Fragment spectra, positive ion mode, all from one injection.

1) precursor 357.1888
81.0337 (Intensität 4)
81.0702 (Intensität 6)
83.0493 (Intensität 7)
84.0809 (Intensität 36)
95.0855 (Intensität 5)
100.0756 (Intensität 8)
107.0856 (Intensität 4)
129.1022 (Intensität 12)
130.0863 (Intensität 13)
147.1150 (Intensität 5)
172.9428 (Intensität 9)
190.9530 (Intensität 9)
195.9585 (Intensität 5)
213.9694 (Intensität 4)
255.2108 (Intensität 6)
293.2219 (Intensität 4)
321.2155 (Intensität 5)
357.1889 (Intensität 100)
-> Low-mass fragments fit 107.0856 C8H11+, 95.0855 C7H11+, 84.0809 C5H10N+, 83.0493 C5H7O+, 81.0702 C6H9+, 81.0337 C5H5O+. Often a marker: 84.0809 (lysine or pipecolate immonium); isomers are possible. No formula scored well. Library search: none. tR 4.0 min.

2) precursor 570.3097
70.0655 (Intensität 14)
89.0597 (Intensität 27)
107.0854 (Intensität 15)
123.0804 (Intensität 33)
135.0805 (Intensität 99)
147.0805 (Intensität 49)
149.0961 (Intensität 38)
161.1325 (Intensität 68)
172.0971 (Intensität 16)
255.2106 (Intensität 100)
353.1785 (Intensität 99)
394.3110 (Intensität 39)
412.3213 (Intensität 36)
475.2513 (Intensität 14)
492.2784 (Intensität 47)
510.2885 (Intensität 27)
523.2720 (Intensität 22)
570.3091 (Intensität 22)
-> Precursor loses C2H4O2 to 510.2885. C29H48NO8S+; most likely C29H47NO8S as [M+H]+. No structure assigned. Class: Steroids and steroid derivatives. tR 4.0 min.

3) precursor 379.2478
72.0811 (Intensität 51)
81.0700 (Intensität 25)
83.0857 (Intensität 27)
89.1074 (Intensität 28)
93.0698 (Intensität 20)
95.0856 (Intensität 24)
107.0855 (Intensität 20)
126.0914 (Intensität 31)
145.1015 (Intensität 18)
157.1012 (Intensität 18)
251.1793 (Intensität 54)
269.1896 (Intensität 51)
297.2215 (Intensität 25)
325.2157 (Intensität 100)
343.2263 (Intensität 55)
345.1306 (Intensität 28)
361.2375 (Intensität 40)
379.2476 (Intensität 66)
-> Precursor loses H2O to 361.2375, 2 H2O to 343.2263, 3 H2O to 325.2157. Low-mass fragments fit 145.1015 C11H13+, 107.0855 C8H11+, 95.0856 C7H11+, 93.0698 C7H9+, 89.1074 C4H13N2+, 83.0857 C6H11+, 81.0700 C6H9+, 72.0811 C4H10N+. No formula scored well. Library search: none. tR 4.0 min.

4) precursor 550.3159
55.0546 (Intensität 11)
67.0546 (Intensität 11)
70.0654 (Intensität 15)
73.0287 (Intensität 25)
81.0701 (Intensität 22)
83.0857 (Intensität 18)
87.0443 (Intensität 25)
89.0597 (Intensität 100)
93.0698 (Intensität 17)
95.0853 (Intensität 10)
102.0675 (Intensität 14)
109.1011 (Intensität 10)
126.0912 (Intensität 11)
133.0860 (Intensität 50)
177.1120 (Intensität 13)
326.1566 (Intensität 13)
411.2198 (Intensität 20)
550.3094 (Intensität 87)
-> Low-mass fragments fit 93.0698 C7H9+, 89.0597 C4H9O2+, 87.0443 C4H7O2+, 83.0857 C6H11+, 81.0701 C6H9+, 73.0287 C3H5O2+, 70.0654 C4H8N+, 55.0546 C4H7+. Often a marker: 89.0597 (polyethylene glycol unit), 70.0654 (proline immonium); isomers are possible. No formula scored well. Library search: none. tR 4.0 min.

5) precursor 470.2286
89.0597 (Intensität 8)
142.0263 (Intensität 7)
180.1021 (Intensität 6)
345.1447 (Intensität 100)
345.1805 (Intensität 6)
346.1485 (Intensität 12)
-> Low-mass fragments fit 89.0597 C4H9O2+. Ranked ion formulas (unconfirmed): C25H32N3O6+ (score 0.35, explains 93%). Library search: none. tR 4.1 min.

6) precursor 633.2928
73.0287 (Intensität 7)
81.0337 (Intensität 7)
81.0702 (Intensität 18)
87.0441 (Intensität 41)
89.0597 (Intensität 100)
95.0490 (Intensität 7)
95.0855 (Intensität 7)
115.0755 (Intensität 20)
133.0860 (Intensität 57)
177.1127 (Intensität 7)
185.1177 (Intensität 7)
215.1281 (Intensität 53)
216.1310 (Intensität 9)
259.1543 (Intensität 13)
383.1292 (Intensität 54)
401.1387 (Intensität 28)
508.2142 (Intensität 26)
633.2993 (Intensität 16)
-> Low-mass fragments fit 115.0755 C6H11O2+, 95.0855 C7H11+, 89.0597 C4H9O2+, 87.0441 C4H7O2+, 81.0702 C6H9+, 81.0337 C5H5O+, 73.0287 C3H5O2+. Often a marker: 89.0597 (polyethylene glycol unit); isomers are possible. No formula scored well. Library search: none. tR 4.1 min.

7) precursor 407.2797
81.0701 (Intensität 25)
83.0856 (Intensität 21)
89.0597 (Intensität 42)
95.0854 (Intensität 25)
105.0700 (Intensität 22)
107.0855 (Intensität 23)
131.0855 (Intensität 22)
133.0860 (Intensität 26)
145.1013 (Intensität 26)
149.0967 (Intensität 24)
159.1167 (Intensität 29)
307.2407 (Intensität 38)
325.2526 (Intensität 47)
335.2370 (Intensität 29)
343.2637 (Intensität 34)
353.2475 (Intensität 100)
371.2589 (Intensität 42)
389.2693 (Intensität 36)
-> Precursor loses H2O to 389.2693, 2 H2O to 371.2589, 3 H2O to 353.2475, CH2O2 + H2O to 343.2637. Low-mass fragments fit 159.1167 C12H15+, 149.0967 C10H13O+, 145.1013 C11H13+, 107.0855 C8H11+, 105.0700 C8H9+, 95.0854 C7H11+, 89.0597 C4H9O2+, 81.0701 C6H9+. Often a marker: 89.0597 (polyethylene glycol unit); isomers are possible. No formula scored well. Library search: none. tR 4.1 min.

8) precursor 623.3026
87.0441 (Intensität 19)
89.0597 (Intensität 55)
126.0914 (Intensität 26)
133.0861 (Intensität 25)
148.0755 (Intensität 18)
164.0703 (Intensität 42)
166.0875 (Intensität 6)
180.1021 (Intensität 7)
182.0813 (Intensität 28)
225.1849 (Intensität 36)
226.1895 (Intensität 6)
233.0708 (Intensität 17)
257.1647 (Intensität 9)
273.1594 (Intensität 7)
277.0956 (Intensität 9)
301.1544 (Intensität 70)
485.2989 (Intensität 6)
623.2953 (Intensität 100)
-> Low-mass fragments fit 89.0597 C4H9O2+, 87.0441 C4H7O2+. Often a marker: 89.0597 (polyethylene glycol unit); isomers are possible. No formula scored well. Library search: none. tR 4.1 min.

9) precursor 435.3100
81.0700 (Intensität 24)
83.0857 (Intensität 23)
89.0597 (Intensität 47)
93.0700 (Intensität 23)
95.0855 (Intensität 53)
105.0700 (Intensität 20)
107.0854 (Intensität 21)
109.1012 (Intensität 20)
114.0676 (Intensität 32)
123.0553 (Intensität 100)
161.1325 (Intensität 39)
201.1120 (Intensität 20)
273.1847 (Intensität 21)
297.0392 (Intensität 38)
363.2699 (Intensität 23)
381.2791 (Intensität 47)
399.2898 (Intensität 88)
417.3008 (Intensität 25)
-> Precursor loses H2O to 417.3008, 2 H2O to 399.2898, 3 H2O to 381.2791. Low-mass fragments fit 161.1325 C12H17+, 109.1012 C8H13+, 107.0854 C8H11+, 95.0855 C7H11+, 93.0700 C7H9+, 89.0597 C4H9O2+, 83.0857 C6H11+, 81.0700 C6H9+. Often a marker: 89.0597 (polyethylene glycol unit); isomers are possible. No formula scored well. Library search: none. tR 4.1 min.

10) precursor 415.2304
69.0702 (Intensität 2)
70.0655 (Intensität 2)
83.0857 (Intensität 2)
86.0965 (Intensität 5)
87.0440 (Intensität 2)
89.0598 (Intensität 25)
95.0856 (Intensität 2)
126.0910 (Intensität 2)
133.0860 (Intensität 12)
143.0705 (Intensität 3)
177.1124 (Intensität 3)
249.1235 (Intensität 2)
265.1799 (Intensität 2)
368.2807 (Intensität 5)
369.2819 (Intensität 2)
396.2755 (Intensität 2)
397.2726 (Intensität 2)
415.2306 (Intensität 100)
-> Low-mass fragments fit 143.0705 C7H11O3+, 95.0856 C7H11+, 89.0598 C4H9O2+, 87.0440 C4H7O2+, 86.0965 C5H12N+, 83.0857 C6H11+, 70.0655 C4H8N+, 69.0702 C5H9+. Often a marker: 89.0598 (polyethylene glycol unit), 86.0965 (leucine or isoleucine immonium); isomers are possible. No formula scored well. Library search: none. tR 4.1 min.

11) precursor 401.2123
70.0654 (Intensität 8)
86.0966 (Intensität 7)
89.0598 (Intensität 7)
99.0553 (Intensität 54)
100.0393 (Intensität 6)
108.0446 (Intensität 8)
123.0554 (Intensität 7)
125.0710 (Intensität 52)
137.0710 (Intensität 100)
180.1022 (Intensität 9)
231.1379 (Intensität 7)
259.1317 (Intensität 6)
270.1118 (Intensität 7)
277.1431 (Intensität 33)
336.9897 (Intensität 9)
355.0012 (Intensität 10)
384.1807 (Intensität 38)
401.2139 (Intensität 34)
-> Low-mass fragments fit 123.0554 C6H7N2O+, 108.0446 C6H6NO+, 100.0393 C4H6NO2+, 99.0553 C4H7N2O+, 89.0598 C4H9O2+, 86.0966 C5H12N+, 70.0654 C4H8N+. No formula scored well. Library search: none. tR 4.1 min.

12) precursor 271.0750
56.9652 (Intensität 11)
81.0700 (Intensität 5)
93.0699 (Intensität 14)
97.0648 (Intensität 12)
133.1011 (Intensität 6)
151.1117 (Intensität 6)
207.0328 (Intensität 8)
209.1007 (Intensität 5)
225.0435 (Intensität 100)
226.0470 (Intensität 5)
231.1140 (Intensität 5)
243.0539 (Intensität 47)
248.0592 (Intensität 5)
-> Likely siloxane background ion. This scan alone may not settle the call. tR 4.1 min.

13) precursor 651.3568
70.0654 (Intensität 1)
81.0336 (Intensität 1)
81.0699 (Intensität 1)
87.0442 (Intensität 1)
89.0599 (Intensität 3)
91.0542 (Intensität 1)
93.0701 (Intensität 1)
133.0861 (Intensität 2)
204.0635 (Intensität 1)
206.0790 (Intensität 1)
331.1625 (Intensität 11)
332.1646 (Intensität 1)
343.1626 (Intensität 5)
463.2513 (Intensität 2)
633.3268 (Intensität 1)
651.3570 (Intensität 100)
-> The ion is C29H56NaO14+. This ion alone may not settle the call. tR 4.1 min.

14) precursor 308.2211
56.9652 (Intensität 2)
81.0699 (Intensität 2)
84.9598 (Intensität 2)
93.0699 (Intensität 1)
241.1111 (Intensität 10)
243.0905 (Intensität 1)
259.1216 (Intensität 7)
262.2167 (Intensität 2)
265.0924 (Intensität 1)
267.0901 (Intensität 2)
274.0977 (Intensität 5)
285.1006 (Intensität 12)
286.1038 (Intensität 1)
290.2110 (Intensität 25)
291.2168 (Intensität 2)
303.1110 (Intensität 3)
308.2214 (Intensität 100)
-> Precursor loses H2O to 290.2110. The ion is C18H30NO3+. This scan alone may not settle the call. tR 4.1 min.

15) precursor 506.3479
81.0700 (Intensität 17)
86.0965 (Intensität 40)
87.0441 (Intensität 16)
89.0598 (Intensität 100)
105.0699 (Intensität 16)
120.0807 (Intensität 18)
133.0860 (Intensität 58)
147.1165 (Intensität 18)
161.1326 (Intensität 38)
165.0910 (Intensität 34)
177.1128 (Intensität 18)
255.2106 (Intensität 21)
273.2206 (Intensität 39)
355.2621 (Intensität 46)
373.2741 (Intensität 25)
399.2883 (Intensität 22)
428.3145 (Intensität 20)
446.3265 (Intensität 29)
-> Precursor loses C2H4O2 to 446.3265. Best ion formula, uncertain: C29H48NO6+. tR 4.2 min.
Chance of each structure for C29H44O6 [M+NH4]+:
  CC(=O)OC1CC2C3(C)CCC4C(C)(C)CCCC4(C)C3CC(O)C2(C)C2C1=COC2OC(C)=O: 0.18
  none of these: 0.82

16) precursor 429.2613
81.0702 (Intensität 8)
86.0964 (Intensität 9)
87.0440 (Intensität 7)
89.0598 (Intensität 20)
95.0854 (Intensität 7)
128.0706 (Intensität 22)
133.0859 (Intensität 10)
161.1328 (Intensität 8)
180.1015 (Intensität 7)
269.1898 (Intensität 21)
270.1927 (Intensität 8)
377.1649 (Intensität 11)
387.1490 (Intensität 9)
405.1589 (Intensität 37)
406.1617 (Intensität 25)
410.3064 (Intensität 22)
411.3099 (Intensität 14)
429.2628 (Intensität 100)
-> Low-mass fragments fit 161.1328 C12H17+, 95.0854 C7H11+, 89.0598 C4H9O2+, 87.0440 C4H7O2+, 86.0964 C5H12N+, 81.0702 C6H9+. Often a marker: 89.0598 (polyethylene glycol unit), 86.0964 (leucine or isoleucine immonium); isomers are possible. No formula scored well. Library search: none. tR 4.2 min.

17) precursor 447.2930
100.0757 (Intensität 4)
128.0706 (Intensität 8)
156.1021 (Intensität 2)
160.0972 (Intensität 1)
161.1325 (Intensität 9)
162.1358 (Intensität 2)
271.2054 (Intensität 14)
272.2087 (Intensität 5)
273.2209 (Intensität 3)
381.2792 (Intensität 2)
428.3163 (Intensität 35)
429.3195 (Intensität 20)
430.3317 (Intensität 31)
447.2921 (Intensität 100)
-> The ion is C21H44NaO8+. This ion alone may not settle the call. tR 4.2 min.

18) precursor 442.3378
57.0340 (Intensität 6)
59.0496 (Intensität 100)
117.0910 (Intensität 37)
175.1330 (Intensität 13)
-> [M+NH4]+ of C21H44O8, probably PPG (7), CC(O)COC(C)COC(C)COC(C)COC(C)COC(C)COC(C)CO. tR 4.2 min.
Chance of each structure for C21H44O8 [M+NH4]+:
  PPG (7), CC(O)COC(C)COC(C)COC(C)COC(C)COC(C)COC(C)CO: 0.86
  CC(O)COCC(C)OCC(C)OCC(C)OCC(C)OCC(C)OCC(C)O: 0.03
  none of these: 0.11

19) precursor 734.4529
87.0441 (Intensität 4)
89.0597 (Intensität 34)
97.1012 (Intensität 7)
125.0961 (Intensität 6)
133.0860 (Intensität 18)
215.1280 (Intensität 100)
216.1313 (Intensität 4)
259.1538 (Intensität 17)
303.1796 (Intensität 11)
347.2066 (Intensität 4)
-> C33H68NO16+; most likely C33H64O16 as [M+NH4]+. No structure assigned. tR 4.2 min.

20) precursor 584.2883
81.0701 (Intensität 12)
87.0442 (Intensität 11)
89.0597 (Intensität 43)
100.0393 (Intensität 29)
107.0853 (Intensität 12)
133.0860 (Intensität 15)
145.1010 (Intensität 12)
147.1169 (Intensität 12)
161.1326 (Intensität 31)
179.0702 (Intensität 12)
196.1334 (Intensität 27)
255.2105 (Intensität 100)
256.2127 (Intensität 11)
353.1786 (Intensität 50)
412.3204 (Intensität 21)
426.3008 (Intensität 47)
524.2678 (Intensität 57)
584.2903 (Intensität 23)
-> Precursor loses C2H4O2 to 524.2678. Low-mass fragments fit 161.1326 C12H17+, 147.1169 C11H15+, 145.1010 C11H13+, 107.0853 C8H11+, 100.0393 C4H6NO2+, 89.0597 C4H9O2+, 87.0442 C4H7O2+, 81.0701 C6H9+. Often a marker: 89.0597 (polyethylene glycol unit); isomers are possible. Ranked ion formulas (unconfirmed): C29H46NO9S+ (score 0.41, explains 93%). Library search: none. tR 4.2 min.

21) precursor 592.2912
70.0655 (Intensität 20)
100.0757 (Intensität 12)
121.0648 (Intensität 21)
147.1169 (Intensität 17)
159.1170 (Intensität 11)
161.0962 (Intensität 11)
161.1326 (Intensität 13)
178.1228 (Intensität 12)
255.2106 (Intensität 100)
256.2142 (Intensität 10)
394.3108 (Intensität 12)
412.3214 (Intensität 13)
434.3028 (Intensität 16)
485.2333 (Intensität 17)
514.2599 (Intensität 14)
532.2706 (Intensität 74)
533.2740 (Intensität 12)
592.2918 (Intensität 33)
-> Precursor loses C2H4O2 to 532.2706. C29H47NNaO8S+; most likely C29H47NO8S as [M+Na]+. No structure assigned. tR 4.2 min.

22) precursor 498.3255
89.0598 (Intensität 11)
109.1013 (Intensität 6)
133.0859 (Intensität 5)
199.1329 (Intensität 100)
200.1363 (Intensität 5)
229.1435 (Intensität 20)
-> C23H48NO10+; most likely C23H44O10 as [M+NH4]+. No structure assigned. tR 4.2 min.

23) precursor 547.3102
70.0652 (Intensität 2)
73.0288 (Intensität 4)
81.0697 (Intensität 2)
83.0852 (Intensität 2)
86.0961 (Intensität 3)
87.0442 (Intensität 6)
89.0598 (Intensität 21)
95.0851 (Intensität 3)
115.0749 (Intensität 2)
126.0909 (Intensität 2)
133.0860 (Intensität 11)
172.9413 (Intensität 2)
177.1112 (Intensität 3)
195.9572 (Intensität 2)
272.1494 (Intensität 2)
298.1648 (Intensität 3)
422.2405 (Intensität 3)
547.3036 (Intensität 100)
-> Low-mass fragments fit 95.0851 C7H11+, 89.0598 C4H9O2+, 87.0442 C4H7O2+, 86.0961 C5H12N+, 83.0852 C6H11+, 81.0697 C6H9+, 73.0288 C3H5O2+, 70.0652 C4H8N+. Often a marker: 89.0598 (polyethylene glycol unit); isomers are possible. No formula scored well. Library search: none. tR 4.3 min.

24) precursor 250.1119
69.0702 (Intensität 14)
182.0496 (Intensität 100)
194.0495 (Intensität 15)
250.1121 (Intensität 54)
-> Precursor loses C4H8 to 194.0495, C5H8 to 182.0496. Tentatively N-(3-methylbut-2-enyl)-2-methylsulfanyl-7H-purin-6-amine, CSc1nc(NCC=C(C)C)c2[nH]cnc2n1 (C11H15N5S, [M+H]+). tR 4.3 min.
Chance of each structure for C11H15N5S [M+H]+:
  N-(3-methylbut-2-enyl)-2-methylsulfanyl-7H-purin-6-amine, CSc1nc(NCC=C(C)C)c2[nH]cnc2n1: 0.62
  none of these: 0.38

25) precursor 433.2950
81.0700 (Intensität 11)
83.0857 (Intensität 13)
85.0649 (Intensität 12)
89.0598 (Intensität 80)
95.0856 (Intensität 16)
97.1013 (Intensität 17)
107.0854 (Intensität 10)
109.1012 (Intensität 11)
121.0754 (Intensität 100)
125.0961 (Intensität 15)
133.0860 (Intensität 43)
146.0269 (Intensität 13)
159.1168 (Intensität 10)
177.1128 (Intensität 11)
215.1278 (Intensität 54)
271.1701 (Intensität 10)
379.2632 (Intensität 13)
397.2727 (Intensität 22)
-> Precursor loses 2 H2O to 397.2727, 3 H2O to 379.2632. The ion is C26H41O5+. This scan alone may not settle the call. tR 4.3 min.

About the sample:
Species: Homo sapiens
Acquired on: Q Exactive
Study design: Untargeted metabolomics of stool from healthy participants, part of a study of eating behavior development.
Method: C18 RP-UHPLC, Q Exactive, positive mode
Clinical group: healthy
Material: stool
Extract: ethanol-water (9:1)
Title: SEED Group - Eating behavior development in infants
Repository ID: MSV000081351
